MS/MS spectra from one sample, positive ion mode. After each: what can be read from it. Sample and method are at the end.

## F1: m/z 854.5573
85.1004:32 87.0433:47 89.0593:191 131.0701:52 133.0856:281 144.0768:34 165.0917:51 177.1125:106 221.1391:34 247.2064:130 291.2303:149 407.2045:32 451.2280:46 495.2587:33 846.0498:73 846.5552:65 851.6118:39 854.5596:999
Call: Small ions: 165.0917 C10H13O2+, 144.0768 C5H10N3O2+, 131.0701 C6H11O3+, 89.0593 C4H9O2+. Often a marker: 89.0593 (polyethylene glycol unit); isomers are possible. Observed at 6.1 min.

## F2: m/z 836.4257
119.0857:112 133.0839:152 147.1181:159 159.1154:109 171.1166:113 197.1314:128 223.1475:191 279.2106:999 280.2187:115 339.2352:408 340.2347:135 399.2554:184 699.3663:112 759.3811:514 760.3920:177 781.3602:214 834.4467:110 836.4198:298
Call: Best ion formula, uncertain: C39H66NO18+. A better scan would help confirm this. Confidence 0.78. Observed at 6.0 min.
Fragment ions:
  119.0857 C9H11+
  171.1166 C13H15+
  223.1475 C17H19+
  279.2106 C21H27+
  280.2187 C21H28+•
  340.2347 C15H34NO7+
  399.2554 C28H33NO+•
  699.3663 C31H57NO16+•
  759.3811 C37H59O16+ (C2H7NO2 lost)
  836.4198 C39H66NO18+ precursor

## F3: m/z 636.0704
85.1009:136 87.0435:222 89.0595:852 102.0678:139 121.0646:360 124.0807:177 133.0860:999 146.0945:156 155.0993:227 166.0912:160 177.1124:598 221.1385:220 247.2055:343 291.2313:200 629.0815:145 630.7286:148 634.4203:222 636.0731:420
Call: Small ions: 121.0646 C8H9O+, 89.0595 C4H9O2+, 85.1009 C6H13+. Often a marker: 89.0595 (polyethylene glycol unit); isomers are possible. Observed at 6.1 min.

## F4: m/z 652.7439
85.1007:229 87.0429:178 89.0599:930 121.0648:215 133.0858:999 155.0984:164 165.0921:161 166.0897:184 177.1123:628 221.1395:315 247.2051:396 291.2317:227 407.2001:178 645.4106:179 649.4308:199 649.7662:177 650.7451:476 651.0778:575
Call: Small ions: 121.0648 C8H9O+, 89.0599 C4H9O2+, 85.1007 C6H13+. Often a marker: 89.0599 (polyethylene glycol unit); isomers are possible. Observed at 6.1 min.

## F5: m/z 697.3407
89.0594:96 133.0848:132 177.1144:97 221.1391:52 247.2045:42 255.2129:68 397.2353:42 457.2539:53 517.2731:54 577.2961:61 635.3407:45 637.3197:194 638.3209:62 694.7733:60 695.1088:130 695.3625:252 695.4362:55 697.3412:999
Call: Best ion formula, uncertain: C33H54NaO14+. A better scan would help confirm this. Observed at 6.1 min.

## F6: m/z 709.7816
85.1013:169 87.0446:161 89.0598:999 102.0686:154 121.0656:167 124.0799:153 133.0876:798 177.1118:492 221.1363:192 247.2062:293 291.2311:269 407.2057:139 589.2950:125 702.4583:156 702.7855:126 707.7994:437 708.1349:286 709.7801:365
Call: Small ions: 121.0656 C8H9O+, 89.0598 C4H9O2+, 87.0446 C4H7O2+, 85.1013 C6H13+. Often a marker: 89.0598 (polyethylene glycol unit); isomers are possible. Observed at 6.1 min.

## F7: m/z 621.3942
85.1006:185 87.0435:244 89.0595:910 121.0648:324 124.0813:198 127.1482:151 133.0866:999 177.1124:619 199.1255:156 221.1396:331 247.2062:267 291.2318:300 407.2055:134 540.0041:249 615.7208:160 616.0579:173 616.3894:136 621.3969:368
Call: Ranked ion formulas (unconfirmed): C35H58O7P+ (72% of fragment height). Small ions: 127.1482 C9H19+, 121.0648 C8H9O+, 89.0595 C4H9O2+, 87.0435 C4H7O2+, 85.1006 C6H13+. Often a marker: 89.0595 (polyethylene glycol unit); isomers are possible. Observed at 6.1 min.

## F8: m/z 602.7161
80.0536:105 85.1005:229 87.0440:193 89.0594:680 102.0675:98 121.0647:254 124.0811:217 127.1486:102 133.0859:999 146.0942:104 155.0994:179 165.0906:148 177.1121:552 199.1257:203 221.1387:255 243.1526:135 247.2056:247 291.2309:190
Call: Small ions: 127.1486 C9H19+, 121.0647 C8H9O+, 89.0594 C4H9O2+, 87.0440 C4H7O2+. Often a marker: 89.0594 (polyethylene glycol unit); isomers are possible. Observed at 6.1 min.

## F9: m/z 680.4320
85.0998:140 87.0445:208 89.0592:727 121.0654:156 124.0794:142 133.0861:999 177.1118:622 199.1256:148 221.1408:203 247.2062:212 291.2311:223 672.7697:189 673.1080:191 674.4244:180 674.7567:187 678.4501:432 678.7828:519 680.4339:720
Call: Ranked ion formulas (unconfirmed): C37H63NO8P+ (62% of fragment height). Small ions: 121.0654 C8H9O+, 89.0592 C4H9O2+, 87.0445 C4H7O2+. Often a marker: 89.0592 (polyethylene glycol unit); isomers are possible. Observed at 6.1 min.

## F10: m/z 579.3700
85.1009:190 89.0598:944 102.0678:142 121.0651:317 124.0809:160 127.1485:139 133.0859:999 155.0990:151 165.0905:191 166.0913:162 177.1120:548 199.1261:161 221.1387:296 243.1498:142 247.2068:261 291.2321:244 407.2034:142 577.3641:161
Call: Small ions: 127.1485 C9H19+, 121.0651 C8H9O+, 89.0598 C4H9O2+, 85.1009 C6H13+. Often a marker: 89.0598 (polyethylene glycol unit); isomers are possible. Observed at 6.1 min.

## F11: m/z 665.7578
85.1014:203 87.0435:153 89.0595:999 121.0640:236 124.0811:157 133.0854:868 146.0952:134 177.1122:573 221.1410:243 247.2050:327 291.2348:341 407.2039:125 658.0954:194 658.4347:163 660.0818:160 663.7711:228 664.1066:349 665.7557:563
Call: Small ions: 89.0595 C4H9O2+, 85.1014 C6H13+. Often a marker: 89.0595 (polyethylene glycol unit); isomers are possible. Observed at 6.1 min.

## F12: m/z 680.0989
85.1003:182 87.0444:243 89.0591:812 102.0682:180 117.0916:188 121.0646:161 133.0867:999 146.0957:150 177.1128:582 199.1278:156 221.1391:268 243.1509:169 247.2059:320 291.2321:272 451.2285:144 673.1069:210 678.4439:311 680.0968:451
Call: Small ions: 121.0646 C8H9O+, 117.0916 C6H13O2+, 87.0444 C4H7O2+. Observed at 6.1 min.

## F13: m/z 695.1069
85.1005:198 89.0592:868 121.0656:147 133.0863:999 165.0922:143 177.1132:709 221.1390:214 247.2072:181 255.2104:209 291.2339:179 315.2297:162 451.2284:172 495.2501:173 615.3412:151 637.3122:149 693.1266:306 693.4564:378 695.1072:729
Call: Small ions: 121.0656 C8H9O+. Observed at 6.1 min.

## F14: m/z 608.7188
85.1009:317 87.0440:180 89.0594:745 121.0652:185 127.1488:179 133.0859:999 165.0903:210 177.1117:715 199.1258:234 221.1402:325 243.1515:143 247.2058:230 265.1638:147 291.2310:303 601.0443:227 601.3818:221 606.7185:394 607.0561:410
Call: Small ions: 127.1488 C9H19+, 121.0652 C8H9O+, 89.0594 C4H9O2+, 87.0440 C4H7O2+, 85.1009 C6H13+. Often a marker: 89.0594 (polyethylene glycol unit); isomers are possible. Observed at 6.1 min.

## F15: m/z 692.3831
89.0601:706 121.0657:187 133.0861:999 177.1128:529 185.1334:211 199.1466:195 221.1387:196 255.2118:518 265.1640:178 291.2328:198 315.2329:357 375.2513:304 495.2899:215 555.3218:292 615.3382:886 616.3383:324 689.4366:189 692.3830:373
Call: Best ion formula, uncertain: C33H58NO14+. Confidence 0.65. Observed at 6.1 min.
Fragment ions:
  89.0601 C4H9O2+
  121.0657 C8H9O+
  185.1334 C14H17+
  221.1387 C10H21O5+
  255.2118 C19H27+
  265.1640 C12H25O6+
  291.2328 C19H31O2+
  315.2329 C21H31O2+
  555.3218 C32H45NO7+•
  615.3382 C31H51O12+ (C2H7NO2 lost)
  692.3830 C33H58NO14+ precursor

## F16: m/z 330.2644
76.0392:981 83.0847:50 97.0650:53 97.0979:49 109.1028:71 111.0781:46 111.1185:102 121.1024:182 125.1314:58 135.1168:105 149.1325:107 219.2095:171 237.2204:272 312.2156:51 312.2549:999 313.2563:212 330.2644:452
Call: Likely formula C18H35NO4 ([M+H]+, ion C18H36NO4+). A better scan would help confirm this. Confidence 0.87. Observed at 6.0 min.
Fragment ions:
  76.0392 C2H6NO2+
  83.0847 C6H11+
  97.0650 C6H9O+
  135.1168 C10H15+ (C8H21NO4 lost)
  149.1325 C11H17+ (C7H19NO4 lost)
  312.2549 C18H34NO3+ (H2O lost)
  330.2644 C18H36NO4+ precursor
Candidates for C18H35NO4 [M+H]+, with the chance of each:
  3-hydroxyhexadecanoyl glycine, CCCCCCCCCCCCCC(O)CC(=O)NCC(=O)O 35%
  not listed 65%

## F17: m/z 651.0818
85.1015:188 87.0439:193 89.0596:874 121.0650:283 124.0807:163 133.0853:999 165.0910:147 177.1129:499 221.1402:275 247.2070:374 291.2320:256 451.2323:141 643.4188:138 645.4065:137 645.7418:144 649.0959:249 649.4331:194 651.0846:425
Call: Small ions: 121.0650 C8H9O+, 89.0596 C4H9O2+, 87.0439 C4H7O2+, 85.1015 C6H13+. Often a marker: 89.0596 (polyethylene glycol unit); isomers are possible. Observed at 6.1 min.

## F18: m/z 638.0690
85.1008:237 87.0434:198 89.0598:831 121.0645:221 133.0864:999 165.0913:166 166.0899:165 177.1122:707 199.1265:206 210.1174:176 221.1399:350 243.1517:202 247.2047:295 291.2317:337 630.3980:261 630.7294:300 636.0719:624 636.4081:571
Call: Small ions: 89.0598 C4H9O2+, 85.1008 C6H13+. Often a marker: 89.0598 (polyethylene glycol unit); isomers are possible. Observed at 6.1 min.

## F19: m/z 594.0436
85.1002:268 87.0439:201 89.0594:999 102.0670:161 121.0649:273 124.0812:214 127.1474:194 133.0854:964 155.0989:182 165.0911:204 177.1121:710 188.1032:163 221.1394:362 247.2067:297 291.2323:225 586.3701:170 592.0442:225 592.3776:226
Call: Small ions: 121.0649 C8H9O+, 89.0594 C4H9O2+, 87.0439 C4H7O2+. Often a marker: 89.0594 (polyethylene glycol unit); isomers are possible. Observed at 6.2 min.

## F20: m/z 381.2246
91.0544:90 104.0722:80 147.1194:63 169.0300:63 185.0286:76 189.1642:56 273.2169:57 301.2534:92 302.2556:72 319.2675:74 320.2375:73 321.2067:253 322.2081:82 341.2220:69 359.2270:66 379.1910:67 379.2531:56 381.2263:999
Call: Best ion formula, uncertain: C19H34NaO6+. A better scan would help confirm this. Observed at 6.1 min.

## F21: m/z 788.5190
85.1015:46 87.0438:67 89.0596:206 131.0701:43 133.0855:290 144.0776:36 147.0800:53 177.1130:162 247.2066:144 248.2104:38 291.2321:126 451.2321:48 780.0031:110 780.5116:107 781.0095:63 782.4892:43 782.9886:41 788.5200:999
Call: Small ions: 89.0596 C4H9O2+, 87.0438 C4H7O2+, 85.1015 C6H13+. Often a marker: 89.0596 (polyethylene glycol unit); isomers are possible. Observed at 6.2 min.

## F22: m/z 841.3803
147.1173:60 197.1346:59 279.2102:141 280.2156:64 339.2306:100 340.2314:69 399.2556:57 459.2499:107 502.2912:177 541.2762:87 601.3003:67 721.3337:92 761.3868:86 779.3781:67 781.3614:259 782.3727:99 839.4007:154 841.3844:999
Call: Best ion formula, uncertain: C39H62NaO18+. This ion alone may not settle the call. Confidence 0.58. Observed at 6.0 min.
Fragment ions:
  147.1173 C11H15+
  279.2102 C21H27+
  339.2306 C21H32NaO2+
  541.2762 C29H42NaO8+
  601.3003 C31H46NaO10+
  781.3614 C37H58NaO16+ (C2H4O2 lost)
  841.3844 C39H62NaO18+ precursor

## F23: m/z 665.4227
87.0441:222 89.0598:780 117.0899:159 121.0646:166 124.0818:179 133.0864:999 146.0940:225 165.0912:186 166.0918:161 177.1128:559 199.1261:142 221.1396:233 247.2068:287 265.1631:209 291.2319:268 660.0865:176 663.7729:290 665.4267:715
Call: Small ions: 89.0598 C4H9O2+, 87.0441 C4H7O2+. Often a marker: 89.0598 (polyethylene glycol unit); isomers are possible. Observed at 6.1 min.

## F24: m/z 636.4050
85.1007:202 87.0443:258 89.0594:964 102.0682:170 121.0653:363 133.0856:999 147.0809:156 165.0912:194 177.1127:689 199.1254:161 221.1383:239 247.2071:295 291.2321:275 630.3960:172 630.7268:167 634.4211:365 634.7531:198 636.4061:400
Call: Ranked ion formulas (unconfirmed): C35H59NO7P+ (75% of fragment height). Small ions: 121.0653 C8H9O+, 89.0594 C4H9O2+, 87.0443 C4H7O2+, 85.1007 C6H13+. Often a marker: 89.0594 (polyethylene glycol unit); isomers are possible. Observed at 6.1 min.

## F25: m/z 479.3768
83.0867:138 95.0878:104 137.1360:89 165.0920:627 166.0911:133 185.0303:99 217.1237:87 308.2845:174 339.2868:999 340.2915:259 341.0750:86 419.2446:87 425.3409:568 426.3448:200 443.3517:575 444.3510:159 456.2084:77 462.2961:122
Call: Not annotated. Observed at 6.0 min.

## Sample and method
Source: Homo sapiens
Mass spectrometer: maXis impact HD
Preparation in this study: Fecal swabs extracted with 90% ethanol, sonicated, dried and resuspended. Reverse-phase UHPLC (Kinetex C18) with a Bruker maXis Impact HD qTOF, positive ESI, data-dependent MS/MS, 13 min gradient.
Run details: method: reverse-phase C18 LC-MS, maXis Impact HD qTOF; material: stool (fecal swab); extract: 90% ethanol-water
Project: American Gut Phase 1 - Metabolomics
